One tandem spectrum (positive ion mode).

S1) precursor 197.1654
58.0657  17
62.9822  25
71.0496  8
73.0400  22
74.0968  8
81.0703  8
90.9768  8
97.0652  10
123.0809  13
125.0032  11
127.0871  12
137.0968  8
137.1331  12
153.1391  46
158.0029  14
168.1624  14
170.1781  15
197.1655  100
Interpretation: Ion formula probably C11H21N2O+. A better scan would help confirm this. It comes off at 216 s.
Assigned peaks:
- m/z 58.0657 C3H8N+
- m/z 71.0496 C4H7O+
- m/z 73.0400 C2H5N2O+
- m/z 74.0968 C4H12N+
- m/z 81.0703 C6H9+
- m/z 97.0652 C6H9O+
- m/z 123.0809 C8H11O+
- m/z 127.0871 C6H11N2O+
- m/z 137.0968 C9H13O+
- m/z 137.1331 C10H17+
- m/z 153.1391 C9H17N2+
- m/z 197.1655 C11H21N2O+ (precursor)

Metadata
Species: Homo sapiens
Mass spectrometer: Q Exactive
This injection: material: serum
Data set: U19 T1000 Serum Untargeted Metabolomics
